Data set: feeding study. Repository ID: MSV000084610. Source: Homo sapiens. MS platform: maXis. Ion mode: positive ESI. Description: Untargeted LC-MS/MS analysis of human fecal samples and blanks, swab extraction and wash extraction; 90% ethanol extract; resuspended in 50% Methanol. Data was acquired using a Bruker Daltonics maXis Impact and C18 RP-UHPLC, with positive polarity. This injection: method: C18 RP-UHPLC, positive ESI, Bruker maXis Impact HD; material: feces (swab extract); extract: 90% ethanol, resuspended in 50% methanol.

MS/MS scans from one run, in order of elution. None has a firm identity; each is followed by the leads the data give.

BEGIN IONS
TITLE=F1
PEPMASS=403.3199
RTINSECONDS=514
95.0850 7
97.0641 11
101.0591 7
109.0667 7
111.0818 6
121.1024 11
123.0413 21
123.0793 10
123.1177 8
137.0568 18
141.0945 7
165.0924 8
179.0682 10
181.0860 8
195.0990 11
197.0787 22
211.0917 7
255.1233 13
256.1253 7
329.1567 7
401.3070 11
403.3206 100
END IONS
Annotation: Tentative composition C26H43O3+. This scan alone may not settle the call.

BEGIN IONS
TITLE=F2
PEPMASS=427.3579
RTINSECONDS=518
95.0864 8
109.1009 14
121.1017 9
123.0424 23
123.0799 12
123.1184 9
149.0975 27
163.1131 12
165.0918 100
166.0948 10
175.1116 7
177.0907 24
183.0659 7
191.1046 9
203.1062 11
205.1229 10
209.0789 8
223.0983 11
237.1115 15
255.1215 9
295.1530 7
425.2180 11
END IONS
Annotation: Likely formula C29H46O2 ([M+H]+, ion C29H47O2+). This scan alone may not settle the call. (p = 0.72).
Candidates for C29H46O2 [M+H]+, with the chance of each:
  CC(C)=CCCC(C)CCCC(C)=CCCC1(C)CCc2c(C)c(O)c(C)c(C)c2O1 (in silico): 0.09
  CC(C)=CCCC(C)=CCCC(C)=CCCC(C)CCc1c(C)c(O)c(C)c(C)c1O: 0.06
  C=CC(C(C)CCC=C(C)CCCC(C)C)C1(C)CCc2c(C)c(O)c(C)c(C)c2O1: 0.03
  none of these: 0.82
Peaks:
  205.1229 C13H17O2+
  203.1062 C13H15O2+
  177.0907 C11H13O2+
  175.1116 C12H15O+
  165.0918 C10H13O2+
  163.1131 C11H15O+
  149.0975 C10H13O+
  123.1184 C9H15+
  123.0799 C8H11O+
  121.1017 C9H13+
  109.1009 C8H13+
  95.0864 C7H11+

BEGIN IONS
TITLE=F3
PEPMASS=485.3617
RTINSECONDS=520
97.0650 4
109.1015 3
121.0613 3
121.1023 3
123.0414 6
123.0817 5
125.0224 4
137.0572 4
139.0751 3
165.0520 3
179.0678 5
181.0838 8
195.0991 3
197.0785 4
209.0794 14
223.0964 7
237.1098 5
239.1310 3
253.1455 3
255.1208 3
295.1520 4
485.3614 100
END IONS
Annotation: Tentative composition C31H49O4+. This scan alone may not settle the call.

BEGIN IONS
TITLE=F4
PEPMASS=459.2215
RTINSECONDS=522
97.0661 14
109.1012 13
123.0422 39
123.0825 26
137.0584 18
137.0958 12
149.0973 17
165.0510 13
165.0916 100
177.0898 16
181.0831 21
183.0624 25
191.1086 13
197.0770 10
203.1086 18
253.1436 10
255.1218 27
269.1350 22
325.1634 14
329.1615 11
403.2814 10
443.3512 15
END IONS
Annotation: No formula scored well. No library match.

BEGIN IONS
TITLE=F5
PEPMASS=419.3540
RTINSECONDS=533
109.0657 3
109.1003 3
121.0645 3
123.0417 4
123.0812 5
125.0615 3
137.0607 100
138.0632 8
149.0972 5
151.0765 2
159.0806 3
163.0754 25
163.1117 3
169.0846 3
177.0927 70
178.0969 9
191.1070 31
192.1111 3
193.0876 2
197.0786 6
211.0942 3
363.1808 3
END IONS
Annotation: [M+H]+ of C27H46O3; a weak lead is Cc1cc(O)cc2c1OC(C)(CCCC(C)CCCC(C)CCCC(C)CO)CC2 or something close to it. Class: Prenol lipids. (p = 0.52).
Candidates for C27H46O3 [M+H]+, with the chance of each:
  Cc1cc(O)cc2c1OC(C)(CCCC(C)CCCC(C)CCCC(C)CO)CC2: 0.43
  none of these: 0.57
Peaks:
  191.1070 C12H15O2+
  177.0927 C11H13O2+
  163.0754 C10H11O2+
  149.0972 C10H13O+
  137.0607 C8H9O2+
  123.0812 C8H11O+

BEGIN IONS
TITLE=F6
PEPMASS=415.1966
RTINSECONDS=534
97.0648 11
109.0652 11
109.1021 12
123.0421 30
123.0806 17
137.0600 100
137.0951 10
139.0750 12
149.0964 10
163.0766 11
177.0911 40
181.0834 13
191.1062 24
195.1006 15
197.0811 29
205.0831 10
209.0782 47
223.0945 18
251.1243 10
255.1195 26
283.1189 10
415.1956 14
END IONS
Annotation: Tentative composition C20H31O9+. (p = 0.53).
Peaks:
  415.1956 C20H31O9+ precursor
  283.1189 C14H19O6+ loss of C6H12O3
  223.0945 C12H15O4+ loss of C8H16O5
  197.0811 C10H13O4+
  195.1006 C11H15O3+
  191.1062 C12H15O2+
  177.0911 C11H13O2+
  163.0766 C10H11O2+
  149.0964 C10H13O+
  139.0750 C8H11O2+
  137.0951 C9H13O+
  137.0600 C8H9O2+
  123.0806 C8H11O+
  109.1021 C8H13+
  109.0652 C7H9O+
  97.0648 C6H9O+

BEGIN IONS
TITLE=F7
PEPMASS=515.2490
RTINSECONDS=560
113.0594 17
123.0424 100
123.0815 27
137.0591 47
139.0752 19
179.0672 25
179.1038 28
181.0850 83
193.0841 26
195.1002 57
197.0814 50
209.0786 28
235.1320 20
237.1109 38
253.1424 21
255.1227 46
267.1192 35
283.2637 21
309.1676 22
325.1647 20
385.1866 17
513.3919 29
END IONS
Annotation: No formula scored well. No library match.

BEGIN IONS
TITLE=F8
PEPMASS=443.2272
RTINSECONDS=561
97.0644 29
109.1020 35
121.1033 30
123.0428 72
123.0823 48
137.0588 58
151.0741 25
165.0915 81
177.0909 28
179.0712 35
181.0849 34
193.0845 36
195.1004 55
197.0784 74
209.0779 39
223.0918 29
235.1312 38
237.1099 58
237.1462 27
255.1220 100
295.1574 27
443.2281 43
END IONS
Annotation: Tentative composition C20H36NaO9+. This scan alone may not settle the call. (p = 0.59).
Peaks:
  443.2281 C20H36NaO9+ precursor
  223.0918 C10H16NaO4+
  209.0779 C9H14NaO4+
  197.0784 C8H14NaO4+
  179.0712 C10H11O3+
  177.0909 C11H13O2+
  165.0915 C10H13O2+
  109.1020 C8H13+
  97.0644 C6H9O+

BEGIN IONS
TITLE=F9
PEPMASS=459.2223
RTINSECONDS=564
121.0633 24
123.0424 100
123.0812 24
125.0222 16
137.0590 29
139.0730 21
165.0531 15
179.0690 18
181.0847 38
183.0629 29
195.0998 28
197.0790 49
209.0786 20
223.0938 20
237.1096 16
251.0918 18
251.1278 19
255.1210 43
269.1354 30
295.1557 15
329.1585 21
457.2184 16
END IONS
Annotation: Probably not a sample metabolite as such: magnesium adduct ion, MgC16H38N3O8Cl+. (p = 0.57)

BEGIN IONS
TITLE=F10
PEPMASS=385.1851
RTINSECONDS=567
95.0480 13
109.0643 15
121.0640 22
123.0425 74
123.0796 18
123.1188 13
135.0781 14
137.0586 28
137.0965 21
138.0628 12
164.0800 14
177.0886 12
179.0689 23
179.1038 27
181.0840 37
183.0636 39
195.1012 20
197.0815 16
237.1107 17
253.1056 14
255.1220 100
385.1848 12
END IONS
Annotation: No formula scored well. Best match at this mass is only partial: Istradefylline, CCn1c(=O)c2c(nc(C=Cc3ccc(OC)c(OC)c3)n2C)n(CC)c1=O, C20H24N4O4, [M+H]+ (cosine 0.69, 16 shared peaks).

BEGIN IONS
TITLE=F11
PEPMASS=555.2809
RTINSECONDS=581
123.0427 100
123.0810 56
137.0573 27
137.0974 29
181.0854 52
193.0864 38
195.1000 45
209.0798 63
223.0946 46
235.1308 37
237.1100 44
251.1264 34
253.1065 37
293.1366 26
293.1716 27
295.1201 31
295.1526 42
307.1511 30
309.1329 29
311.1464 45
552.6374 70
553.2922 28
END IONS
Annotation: No formula scored well. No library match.

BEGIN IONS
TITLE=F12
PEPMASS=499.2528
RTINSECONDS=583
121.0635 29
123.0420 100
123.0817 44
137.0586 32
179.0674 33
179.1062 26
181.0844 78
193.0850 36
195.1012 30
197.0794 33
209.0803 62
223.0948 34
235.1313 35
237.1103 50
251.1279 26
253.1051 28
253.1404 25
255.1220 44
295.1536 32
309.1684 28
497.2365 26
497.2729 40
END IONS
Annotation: No formula scored well. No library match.

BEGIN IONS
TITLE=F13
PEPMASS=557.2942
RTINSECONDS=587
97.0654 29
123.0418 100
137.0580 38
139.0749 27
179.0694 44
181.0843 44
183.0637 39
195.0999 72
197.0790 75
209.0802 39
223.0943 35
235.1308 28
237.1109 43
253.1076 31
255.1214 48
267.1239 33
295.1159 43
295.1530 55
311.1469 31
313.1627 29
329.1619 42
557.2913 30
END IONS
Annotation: Formula candidates: C26H46NaO11+ (score 0.11, explains 100%). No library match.

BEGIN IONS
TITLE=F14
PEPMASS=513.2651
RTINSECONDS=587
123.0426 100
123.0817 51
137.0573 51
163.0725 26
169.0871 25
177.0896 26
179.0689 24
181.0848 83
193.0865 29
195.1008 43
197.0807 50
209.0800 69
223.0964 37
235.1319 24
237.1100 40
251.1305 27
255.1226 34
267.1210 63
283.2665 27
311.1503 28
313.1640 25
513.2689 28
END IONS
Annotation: Formula candidates: C24H42NaO10+ (score 0.14, explains 96%). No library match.

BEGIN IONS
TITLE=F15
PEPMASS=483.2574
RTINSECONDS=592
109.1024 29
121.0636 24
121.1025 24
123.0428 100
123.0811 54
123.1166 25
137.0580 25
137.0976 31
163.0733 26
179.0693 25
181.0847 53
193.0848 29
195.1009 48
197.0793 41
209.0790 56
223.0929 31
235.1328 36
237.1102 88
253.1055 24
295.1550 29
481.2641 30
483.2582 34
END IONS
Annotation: By mass alone: 137.0976 C9H13O+, 121.1025 C9H13+, 109.1024 C8H13+. Formula candidates: C23H40NaO9+ (score 0.11, explains 96%). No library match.

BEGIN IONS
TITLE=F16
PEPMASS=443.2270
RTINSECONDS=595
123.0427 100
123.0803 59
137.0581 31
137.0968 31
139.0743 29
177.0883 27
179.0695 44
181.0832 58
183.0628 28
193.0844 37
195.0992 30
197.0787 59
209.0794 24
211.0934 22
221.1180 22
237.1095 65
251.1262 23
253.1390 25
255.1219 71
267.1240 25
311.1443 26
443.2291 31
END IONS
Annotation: Likely formula C20H36O9 ([M+Na]+, ion C20H36NaO9+). (p = 0.71).
Peaks:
  443.2291 C20H36NaO9+ precursor
  311.1443 C14H24NaO6+ loss of C6H12O3
  253.1390 C12H22NaO4+ loss of C8H14O5
  251.1262 C12H20NaO4+ loss of C8H16O5
  237.1095 C11H18NaO4+
  221.1180 C13H17O3+
  211.0934 C9H16NaO4+
  197.0787 C8H14NaO4+
  195.0992 C9H16NaO3+
  183.0628 C7H12NaO4+
  181.0832 C8H14NaO3+
  177.0883 C9H14NaO2+
  137.0968 C9H13O+
  123.0803 C8H11O+

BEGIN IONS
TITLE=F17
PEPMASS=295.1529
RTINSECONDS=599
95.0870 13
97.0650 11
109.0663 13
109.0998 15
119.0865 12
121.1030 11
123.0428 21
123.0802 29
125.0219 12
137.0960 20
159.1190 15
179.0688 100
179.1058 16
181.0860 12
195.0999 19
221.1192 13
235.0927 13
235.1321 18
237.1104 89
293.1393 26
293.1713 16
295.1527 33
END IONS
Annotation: Tentative composition C14H24NaO5+. This scan alone may not settle the call. (p = 0.68).
Peaks:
  295.1527 C14H24NaO5+ precursor
  235.0927 C11H16NaO4+ loss of C3H8O
  221.1192 C13H17O3+ loss of CH7NaO2
  181.0860 C10H13O3+ loss of C4H11NaO2
  179.0688 C8H12NaO3+ loss of C6H12O2
  137.0960 C9H13O+ loss of C5H11NaO4
  123.0802 C8H11O+ loss of C6H13NaO4
  119.0865 C9H11+ loss of C5H13NaO5
  109.0663 C7H9O+ loss of C7H15NaO4
  97.0650 C6H9O+ loss of C8H15NaO4
  95.0870 C7H11+

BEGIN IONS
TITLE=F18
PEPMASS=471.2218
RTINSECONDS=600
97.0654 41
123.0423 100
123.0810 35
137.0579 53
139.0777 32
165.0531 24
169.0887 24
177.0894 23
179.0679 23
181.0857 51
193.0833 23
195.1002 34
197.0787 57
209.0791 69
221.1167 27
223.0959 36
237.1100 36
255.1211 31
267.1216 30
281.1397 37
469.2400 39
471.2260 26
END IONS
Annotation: No formula scored well. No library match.

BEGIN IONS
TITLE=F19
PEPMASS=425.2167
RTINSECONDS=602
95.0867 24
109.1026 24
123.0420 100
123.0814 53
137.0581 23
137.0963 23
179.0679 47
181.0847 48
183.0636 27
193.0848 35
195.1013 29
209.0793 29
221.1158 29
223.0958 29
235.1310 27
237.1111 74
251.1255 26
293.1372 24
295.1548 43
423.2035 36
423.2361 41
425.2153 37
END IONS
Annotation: Likely formula C20H34O8 ([M+Na]+, ion C20H34NaO8+). This scan alone may not settle the call. (p = 0.74).
Peaks:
  425.2153 C20H34NaO8+ precursor
  293.1372 C14H22NaO5+ loss of C6H12O3
  179.0679 C8H12NaO3+
  137.0963 C9H13O+
  123.0814 C8H11O+
  123.0420 C5H8NaO2+
  109.1026 C8H13+
  95.0867 C7H11+

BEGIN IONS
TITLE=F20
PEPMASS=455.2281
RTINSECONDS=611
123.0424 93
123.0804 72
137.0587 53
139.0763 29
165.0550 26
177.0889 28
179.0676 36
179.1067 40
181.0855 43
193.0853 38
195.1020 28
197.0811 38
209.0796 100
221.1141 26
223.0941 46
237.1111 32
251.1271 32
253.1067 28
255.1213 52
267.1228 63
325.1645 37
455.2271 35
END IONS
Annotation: Likely formula C21H36O9 ([M+Na]+, ion C21H36NaO9+). This scan alone may not settle the call. (p = 0.81).
Peaks:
  455.2271 C21H36NaO9+ precursor
  223.0941 C10H16NaO4+
  221.1141 C11H18NaO3+
  197.0811 C10H13O4+
  195.1020 C11H15O3+
  179.1067 C11H15O2+
  179.0676 C8H12NaO3+
  177.0889 C9H14NaO2+
  165.0550 C9H9O3+
  139.0763 C8H11O2+
  123.0804 C8H11O+

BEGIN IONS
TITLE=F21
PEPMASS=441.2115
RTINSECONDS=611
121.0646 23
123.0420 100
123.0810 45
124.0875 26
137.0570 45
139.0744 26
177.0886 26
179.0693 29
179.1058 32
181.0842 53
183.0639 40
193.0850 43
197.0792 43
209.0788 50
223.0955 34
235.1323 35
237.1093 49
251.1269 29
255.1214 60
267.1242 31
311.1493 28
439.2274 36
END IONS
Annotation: Tentative composition C20H34NaO9+. This scan alone may not settle the call. (p = 0.63).
Peaks:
  267.1242 C14H19O5+ loss of C6H15NaO4
  237.1093 C11H18NaO4+
  177.0886 C9H14NaO2+
  137.0570 C6H10NaO2+
  123.0810 C8H11O+
  123.0420 C5H8NaO2+
  121.0646 C8H9O+

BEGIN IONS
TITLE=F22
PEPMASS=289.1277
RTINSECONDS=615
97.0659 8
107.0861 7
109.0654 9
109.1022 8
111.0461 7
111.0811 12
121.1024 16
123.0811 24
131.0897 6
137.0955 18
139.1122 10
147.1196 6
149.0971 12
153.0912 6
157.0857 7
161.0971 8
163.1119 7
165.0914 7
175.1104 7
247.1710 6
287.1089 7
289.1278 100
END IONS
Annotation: Neutral losses: C5H8O4 to 157.0857, C6H12O6 to 109.0654. Formula candidates: C13H21O7+ (score 0.75, explains 83%). Top candidate: [M+H]+ of C13H20O7. Under C13H21O7+: peaks explained: 175.1104 C12H15O+, 165.0914 C10H13O2+, 163.1119 C11H15O+, 161.0971 C11H13O+, 157.0857 C8H13O3+, 153.0912 C9H13O2+, 149.0971 C10H13O+, 139.1122 C9H15O+, 137.0955 C9H13O+, 123.0811 C8H11O+, 121.1024 C9H13+, 111.0811 C7H11O+, 109.1022 C8H13+, 109.0654 C7H9O+, 107.0861 C8H11+, 97.0659 C6H9O+. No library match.
